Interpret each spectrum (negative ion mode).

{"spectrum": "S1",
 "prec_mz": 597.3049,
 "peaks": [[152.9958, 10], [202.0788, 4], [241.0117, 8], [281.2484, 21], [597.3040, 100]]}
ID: Likely formula C27H51O12P ([M-H]-, ion C27H50O12P-). Likely class: Glycerophospholipids. (p = 0.99).
Fragment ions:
- 152.9958: C3H6O5P-
- 241.0117: C6H10O8P-
- 281.2484: C18H33O2-
- 597.3040: precursor

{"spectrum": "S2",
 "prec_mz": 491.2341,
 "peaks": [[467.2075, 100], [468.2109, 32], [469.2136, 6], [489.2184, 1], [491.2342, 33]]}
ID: Ion formula C32H31N2O3-; adduct and structure open. A better scan would help confirm this. Some main peaks are unassigned, so the spectrum may be mixed.

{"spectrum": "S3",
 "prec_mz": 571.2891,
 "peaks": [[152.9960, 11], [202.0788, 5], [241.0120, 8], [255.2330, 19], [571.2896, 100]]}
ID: Tentatively the lipid LPI 16:0 (C25H49O12P, [M-H]-). (p = 0.60).
Fragment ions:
- 152.9960: C3H6O5P-
- 241.0120: C6H10O8P-
- 255.2330: C16H31O2-
- 571.2896: precursor

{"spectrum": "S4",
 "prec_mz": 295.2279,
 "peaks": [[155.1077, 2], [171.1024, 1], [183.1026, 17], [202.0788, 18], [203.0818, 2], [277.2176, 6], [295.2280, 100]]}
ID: Ion formula C18H31O3-; adduct and structure open. Likely class: Fatty Acyls. (p = 1.00).
Fragment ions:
- 155.1077: C9H15O2- (loss of C9H16O)
- 171.1024: C9H15O3- (loss of C9H16)
- 183.1026: C10H15O3- (loss of C8H16)
- 277.2176: C18H29O2- (loss of H2O)
- 295.2280: precursor

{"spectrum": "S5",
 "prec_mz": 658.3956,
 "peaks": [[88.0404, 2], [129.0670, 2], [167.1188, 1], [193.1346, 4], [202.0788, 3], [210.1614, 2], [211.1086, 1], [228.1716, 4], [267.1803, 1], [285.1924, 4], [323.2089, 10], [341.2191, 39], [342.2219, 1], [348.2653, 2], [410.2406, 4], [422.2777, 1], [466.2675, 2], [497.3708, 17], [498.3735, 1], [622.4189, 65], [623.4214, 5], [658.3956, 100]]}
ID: Likely formula C32H57N5O7 ([M+Cl]-, ion C32H57ClN5O7-). Likely class: Peptidomimetics. (p = 0.83).
Fragment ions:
- 193.1346: C11H17N2O-
- 228.1716: C11H22N3O2-
- 285.1924: C13H25N4O3-
- 323.2089: C16H27N4O3-
- 341.2191: C16H29N4O4-
- 410.2406: C19H32N5O5-
- 497.3708: C26H49N4O5- (loss of C6H8ClNO2)
- 622.4189: C32H56N5O7- (loss of HCl)
- 658.3956: precursor
Candidates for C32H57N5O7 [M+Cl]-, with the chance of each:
- emericellamide F, CCCCCCCCC(C)C1CC(=O)NCC(=O)NC(C(C)C)C(=O)NC(CC(C)C)C(=O)NC(C)C(=O)NC(C)C(=O)O1 0.09
- emericellamide E, CCCCCCCCCC1OC(=O)C(C)NC(=O)C(C)NC(=O)C(CC(C)C)NC(=O)C(C(C)C)NC(=O)CNC(=O)C1C 0.08
- none of these 0.83

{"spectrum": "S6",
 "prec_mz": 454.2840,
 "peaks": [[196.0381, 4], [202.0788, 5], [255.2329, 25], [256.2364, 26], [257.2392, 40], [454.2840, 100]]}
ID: Best ion formula, uncertain: C21H43NO7P-. What was isolated is the M+2 isotope of that ion.

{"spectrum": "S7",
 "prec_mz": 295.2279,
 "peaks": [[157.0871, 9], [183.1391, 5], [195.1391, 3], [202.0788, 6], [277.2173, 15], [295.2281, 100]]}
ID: Tentatively the lipid FA 18:2;O (C18H32O3, [M-H]-). (p = 0.54).
Fragment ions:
- 157.0871: C8H13O3- (loss of C10H18)
- 183.1391: C11H19O2- (loss of C7H12O)
- 195.1391: C12H19O2- (loss of C6H12O)
- 277.2173: C18H29O2- (loss of H2O)
- 295.2281: precursor

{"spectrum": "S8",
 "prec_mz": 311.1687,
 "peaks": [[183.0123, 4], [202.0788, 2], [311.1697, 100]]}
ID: Best ion formula, uncertain: C17H27O3S-. Likely class: Benzene and substituted derivatives. A better scan would help confirm this. (p = 0.73).
Fragment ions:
- 183.0123: C8H7O3S- (loss of C9H20)
- 311.1697: precursor

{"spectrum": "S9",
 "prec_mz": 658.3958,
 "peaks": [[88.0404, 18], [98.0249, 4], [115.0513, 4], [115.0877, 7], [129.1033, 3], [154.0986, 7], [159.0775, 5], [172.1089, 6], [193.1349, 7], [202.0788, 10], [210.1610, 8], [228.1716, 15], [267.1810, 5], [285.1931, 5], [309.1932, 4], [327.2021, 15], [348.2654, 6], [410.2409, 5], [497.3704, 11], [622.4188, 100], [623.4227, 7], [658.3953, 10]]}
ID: Likely formula C32H57N5O7 ([M+Cl]-, ion C32H57ClN5O7-). Likely class: Peptidomimetics. (p = 0.84).
Fragment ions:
- 88.0404: C3H6NO2-
- 98.0249: C4H4NO2-
- 115.0877: C5H11N2O-
- 154.0986: C7H12N3O-
- 159.0775: C6H11N2O3-
- 172.1089: C7H14N3O2-
- 193.1349: C11H17N2O-
- 210.1610: C11H20N3O-
- 228.1716: C11H22N3O2-
- 267.1810: C12H27O6-
- 285.1931: C13H25N4O3-
- 309.1932: C15H25N4O3-
- 348.2654: C20H34N3O2-
- 410.2409: C19H32N5O5-
- 497.3704: C26H49N4O5- (loss of C6H8ClNO2)
- 622.4188: C32H56N5O7- (loss of HCl)
- 658.3953: precursor
Candidates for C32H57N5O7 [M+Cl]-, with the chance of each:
- emericellamide F, CCCCCCCCC(C)C1CC(=O)NCC(=O)NC(C(C)C)C(=O)NC(CC(C)C)C(=O)NC(C)C(=O)NC(C)C(=O)O1 0.09
- emericellamide E, CCCCCCCCCC1OC(=O)C(C)NC(=O)C(C)NC(=O)C(CC(C)C)NC(=O)C(C(C)C)NC(=O)CNC(=O)C1C 0.08
- none of these 0.83

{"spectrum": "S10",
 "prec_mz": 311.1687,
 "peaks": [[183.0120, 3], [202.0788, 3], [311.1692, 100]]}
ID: Likely formula C17H28O3S ([M-H]-, ion C17H27O3S-).

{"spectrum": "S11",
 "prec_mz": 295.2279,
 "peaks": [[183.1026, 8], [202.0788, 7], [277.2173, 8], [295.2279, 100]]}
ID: Likely formula C18H32O3 ([M-H]-, ion C18H31O3-). Likely class: Fatty Acyls. (p = 0.98).
Fragment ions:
- 183.1026: C10H15O3- (loss of C8H16)
- 277.2173: C18H29O2- (loss of H2O)
- 295.2279: precursor

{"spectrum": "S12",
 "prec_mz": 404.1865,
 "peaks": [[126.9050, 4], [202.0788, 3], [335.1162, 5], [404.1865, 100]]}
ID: Best ion formula, uncertain: C25H26NO4-. A better scan would help confirm this. (p = 0.77).
Fragment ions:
- 335.1162: C20H17NO4-•
- 404.1865: precursor

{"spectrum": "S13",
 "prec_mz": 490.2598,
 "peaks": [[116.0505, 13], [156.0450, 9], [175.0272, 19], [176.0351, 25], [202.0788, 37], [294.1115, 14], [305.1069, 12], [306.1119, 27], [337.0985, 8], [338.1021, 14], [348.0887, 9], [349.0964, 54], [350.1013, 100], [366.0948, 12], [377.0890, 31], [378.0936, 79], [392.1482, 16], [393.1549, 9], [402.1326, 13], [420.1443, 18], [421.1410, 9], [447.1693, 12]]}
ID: Best ion formula, uncertain: C30H36NO5-. A better scan would help confirm this.

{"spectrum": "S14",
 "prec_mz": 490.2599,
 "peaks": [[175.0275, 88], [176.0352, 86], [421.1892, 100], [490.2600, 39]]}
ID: Likely formula C30H37NO5 ([M-H]-, ion C30H36NO5-). A better scan would help confirm this. (p = 0.77).
Fragment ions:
- 175.0275: C9H5NO3-•
- 176.0352: C9H6NO3-
- 421.1892: C25H27NO5-•
- 490.2600: precursor

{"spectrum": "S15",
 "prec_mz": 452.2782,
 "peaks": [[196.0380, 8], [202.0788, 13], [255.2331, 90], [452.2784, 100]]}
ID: Tentatively the lipid LPE 16:0 (C21H44NO7P, [M-H]-). (p = 0.67).
Fragment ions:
- 196.0380: C5H11NO5P-
- 255.2331: C16H31O2- (loss of C5H12NO5P)
- 452.2784: precursor

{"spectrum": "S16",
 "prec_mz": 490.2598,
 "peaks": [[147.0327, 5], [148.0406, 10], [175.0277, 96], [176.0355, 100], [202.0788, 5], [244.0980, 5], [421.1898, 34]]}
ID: Likely formula C30H37NO5 ([M-H]-, ion C30H36NO5-). A better scan would help confirm this. (p = 0.76).
Fragment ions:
- 148.0406: C8H6NO2-
- 175.0277: C9H5NO3-•
- 176.0355: C9H6NO3-
- 244.0980: C14H14NO3-
- 421.1898: C25H27NO5-•

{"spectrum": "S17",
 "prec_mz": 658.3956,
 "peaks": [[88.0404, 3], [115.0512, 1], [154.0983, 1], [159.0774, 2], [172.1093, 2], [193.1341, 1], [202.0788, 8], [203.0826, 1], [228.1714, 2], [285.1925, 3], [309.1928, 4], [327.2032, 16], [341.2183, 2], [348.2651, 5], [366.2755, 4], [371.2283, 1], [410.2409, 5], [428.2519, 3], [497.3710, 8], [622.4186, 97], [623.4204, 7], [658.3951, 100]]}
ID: Likely formula C32H57N5O7 ([M+Cl]-, ion C32H57ClN5O7-). Likely class: Peptidomimetics. (p = 0.85).
Fragment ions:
- 309.1928: C15H25N4O3-
- 327.2032: C15H27N4O4-
- 348.2651: C20H34N3O2-
- 366.2755: C20H36N3O3-
- 410.2409: C19H32N5O5-
- 497.3710: C26H49N4O5- (loss of C6H8ClNO2)
- 622.4186: C32H56N5O7- (loss of HCl)
- 658.3951: precursor
Candidates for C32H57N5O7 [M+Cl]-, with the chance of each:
- emericellamide F, CCCCCCCCC(C)C1CC(=O)NCC(=O)NC(C(C)C)C(=O)NC(CC(C)C)C(=O)NC(C)C(=O)NC(C)C(=O)O1 0.09
- emericellamide E, CCCCCCCCCC1OC(=O)C(C)NC(=O)C(C)NC(=O)C(CC(C)C)NC(=O)C(C(C)C)NC(=O)CNC(=O)C1C 0.08
- none of these 0.83

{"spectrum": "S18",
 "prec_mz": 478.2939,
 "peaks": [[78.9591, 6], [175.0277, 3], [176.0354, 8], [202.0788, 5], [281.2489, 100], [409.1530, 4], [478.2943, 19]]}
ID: Likely formula C23H46NO7P ([M-H]-, ion C23H45NO7P-). Likely class: Glycerophospholipids. (p = 0.82).
Fragment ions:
- 78.9591: O3P-
- 176.0354: C9H6NO3-
- 281.2489: C18H33O2- (loss of C5H12NO5P)
- 478.2943: precursor

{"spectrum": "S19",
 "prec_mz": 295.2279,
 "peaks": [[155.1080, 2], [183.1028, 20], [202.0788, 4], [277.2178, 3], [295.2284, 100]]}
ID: Likely formula C18H32O3 ([M-H]-, ion C18H31O3-). Likely class: Fatty Acyls. (p = 0.99).
Fragment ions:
- 155.1080: C9H15O2- (loss of C9H16O)
- 183.1028: C10H15O3- (loss of C8H16)
- 277.2178: C18H29O2- (loss of H2O)
- 295.2284: precursor

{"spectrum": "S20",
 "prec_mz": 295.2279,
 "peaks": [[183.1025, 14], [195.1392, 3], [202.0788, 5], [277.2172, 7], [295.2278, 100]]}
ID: Likely the lipid FA 18:2;O (C18H32O3, [M-H]-). (p = 0.81).
Fragment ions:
- 183.1025: C10H15O3- (loss of C8H16)
- 195.1392: C12H19O2- (loss of C6H12O)
- 277.2172: C18H29O2- (loss of H2O)
- 295.2278: precursor

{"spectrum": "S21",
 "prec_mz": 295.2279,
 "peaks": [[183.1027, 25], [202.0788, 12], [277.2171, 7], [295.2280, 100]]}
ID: Likely formula C18H32O3 ([M-H]-, ion C18H31O3-). Likely class: Fatty Acyls. (p = 0.99).
Fragment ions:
- 183.1027: C10H15O3- (loss of C8H16)
- 277.2171: C18H29O2- (loss of H2O)
- 295.2280: precursor

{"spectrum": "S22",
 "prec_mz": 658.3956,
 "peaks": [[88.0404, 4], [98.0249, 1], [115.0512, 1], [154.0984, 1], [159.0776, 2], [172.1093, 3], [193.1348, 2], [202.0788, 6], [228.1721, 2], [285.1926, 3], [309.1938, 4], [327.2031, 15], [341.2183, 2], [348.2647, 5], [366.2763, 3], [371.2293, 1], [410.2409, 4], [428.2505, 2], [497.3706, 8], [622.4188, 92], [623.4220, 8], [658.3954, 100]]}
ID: Likely formula C32H57N5O7 ([M+Cl]-, ion C32H57ClN5O7-). Likely class: Peptidomimetics. (p = 0.85).
Fragment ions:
- 88.0404: C3H6NO2-
- 309.1938: C15H25N4O3-
- 327.2031: C15H27N4O4-
- 348.2647: C20H34N3O2-
- 410.2409: C19H32N5O5-
- 497.3706: C26H49N4O5- (loss of C6H8ClNO2)
- 622.4188: C32H56N5O7- (loss of HCl)
- 658.3954: precursor
Candidates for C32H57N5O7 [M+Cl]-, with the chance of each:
- emericellamide F, CCCCCCCCC(C)C1CC(=O)NCC(=O)NC(C(C)C)C(=O)NC(CC(C)C)C(=O)NC(C)C(=O)NC(C)C(=O)O1 0.09
- emericellamide E, CCCCCCCCCC1OC(=O)C(C)NC(=O)C(C)NC(=O)C(CC(C)C)NC(=O)C(C(C)C)NC(=O)CNC(=O)C1C 0.08
- none of these 0.83
